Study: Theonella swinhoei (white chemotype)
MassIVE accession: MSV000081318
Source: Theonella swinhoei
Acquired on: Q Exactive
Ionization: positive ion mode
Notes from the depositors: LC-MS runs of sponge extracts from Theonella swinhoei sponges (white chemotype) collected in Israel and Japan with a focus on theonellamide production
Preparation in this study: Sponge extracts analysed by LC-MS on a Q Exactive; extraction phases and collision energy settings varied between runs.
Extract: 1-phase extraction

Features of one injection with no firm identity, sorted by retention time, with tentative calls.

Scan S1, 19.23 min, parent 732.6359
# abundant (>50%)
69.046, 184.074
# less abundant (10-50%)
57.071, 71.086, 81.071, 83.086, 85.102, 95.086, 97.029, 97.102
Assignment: Small ions: 97.102 C7H13+, 97.029 C5H5O2+, 95.086 C7H11+, 85.102 C6H13+, 83.086 C6H11+, 81.071 C6H9+, 71.086 C5H11+, 69.046 C3H5N2+, 57.071 C4H9+. Formula: undetermined. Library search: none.

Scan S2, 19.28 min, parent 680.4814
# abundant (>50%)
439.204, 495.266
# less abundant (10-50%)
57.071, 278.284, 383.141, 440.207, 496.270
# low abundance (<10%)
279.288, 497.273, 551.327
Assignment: Formula candidates: C42H67NO4P+ (score 0.11, explains 67%). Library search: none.

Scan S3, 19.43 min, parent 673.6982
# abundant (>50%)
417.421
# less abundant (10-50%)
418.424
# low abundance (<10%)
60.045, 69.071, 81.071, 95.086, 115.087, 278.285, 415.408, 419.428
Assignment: Small ions: 115.087 C5H11N2O+, 95.086 C7H11+. Formula: undetermined. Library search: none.

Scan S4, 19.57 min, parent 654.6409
# abundant (>50%)
60.045 [C2H6NO+]
# less abundant (10-50%)
57.071 [C4H9+], 71.086 [C5H11+], 81.071 [C6H9+], 83.086 [C6H11+], 95.086 [C7H11+], 264.269 [C18H34N+], 278.285 [C19H36N+], 282.279 [C18H36NO+], 296.295 [C19H38NO+]
Assignment: Probably Cer 41:0;O3, C41H83NO4, as [M+H]+. Confidence 0.82.

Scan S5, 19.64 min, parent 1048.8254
# abundant (>50%)
309.279 [C20H37O2+]
# less abundant (10-50%)
310.282, 311.295 [C20H39O2+]
# low abundance (<10%)
81.071 [C6H9+], 83.086 [C6H11+], 95.086 [C7H11+], 97.102 [C7H13+], 109.102 [C8H13+]
Assignment: Likely formula C58H110O14 ([M+NH4]+, ion C58H114NO14+). Confidence 0.88.
Ranked candidates for C58H110O14 [M+NH4]+: CCCCCCCCC=CCCCCCCCC(=O)OCCOCCOCCOCCOCCOCCOCCOCCOCCOCCOCCOC(=O)CCCCCCCC=CCCCCCCCC (in silico) 0.20 | other 0.80

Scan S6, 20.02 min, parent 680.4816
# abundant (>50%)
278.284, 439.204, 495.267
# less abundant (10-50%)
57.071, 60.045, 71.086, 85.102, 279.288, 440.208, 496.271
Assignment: Small ions: 85.102 C6H13+, 71.086 C5H11+. Formula candidates: C42H67NO4P+ (score 0.10, explains 62%). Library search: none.

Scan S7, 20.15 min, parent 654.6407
# abundant (>50%)
60.045 [C2H6NO+]
# less abundant (10-50%)
57.071 [C4H9+], 71.086 [C5H11+], 81.071 [C6H9+], 83.086 [C6H11+], 95.086 [C7H11+], 278.284 [C19H36N+], 296.295 [C19H38NO+], 340.357, 354.335
Assignment: Probably Cer 41:0;O3, C41H83NO4, as [M+H]+. Confidence 0.83.

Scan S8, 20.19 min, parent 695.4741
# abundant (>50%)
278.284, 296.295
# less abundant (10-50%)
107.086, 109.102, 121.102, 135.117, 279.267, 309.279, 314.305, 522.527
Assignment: Best ion formula, uncertain: C39H67O10+. Another ion of the same compound would help confirm this. Much of the strong signal is not assigned to this ion.

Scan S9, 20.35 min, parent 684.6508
# abundant (>50%)
60.045 [C2H6NO+], 296.295 [C19H38NO+]
# less abundant (10-50%)
57.071 [C4H9+], 69.071 [C5H9+], 81.071 [C6H9+], 95.086 [C7H11+], 109.101 [C8H13+], 264.268 [C18H34N+], 278.285 [C19H36N+], 282.279 [C18H36NO+]
Assignment: A weak lead: Cer 42:0;O4, C42H85NO5, [M+H]+. Confidence 0.83.

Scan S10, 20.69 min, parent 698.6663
# abundant (>50%)
60.045 [C2H6NO+], 278.285 [C19H36N+], 296.295 [C19H38NO+]
# less abundant (10-50%)
57.071 [C4H9+], 71.086 [C5H11+], 81.071 [C6H9+], 95.086 [C7H11+], 97.102 [C7H13+], 297.299, 314.306 [C19H40NO2+]
Assignment: Probably Cer 43:0;O4, C43H87NO5, as [M+H]+. Confidence 0.87.

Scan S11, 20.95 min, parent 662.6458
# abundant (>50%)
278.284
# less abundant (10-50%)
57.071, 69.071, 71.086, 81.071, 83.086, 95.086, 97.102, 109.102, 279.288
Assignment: Formula candidates: C43H84NO3+ (score 0.68, explains 88%). Under C43H84NO3+: fragments: 278.284 C19H36N+, 109.102 C8H13+, 97.102 C7H13+, 95.086 C7H11+, 83.086 C6H11+, 81.071 C6H9+, 71.086 C5H11+, 69.071 C5H9+, 57.071 C4H9+. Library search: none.

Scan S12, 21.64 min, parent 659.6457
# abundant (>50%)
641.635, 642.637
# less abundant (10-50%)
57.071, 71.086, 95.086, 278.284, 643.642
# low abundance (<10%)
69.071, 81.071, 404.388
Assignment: Small ions: 95.086 C7H11+, 81.071 C6H9+, 71.086 C5H11+, 69.071 C5H9+, 57.071 C4H9+. Formula: undetermined. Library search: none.
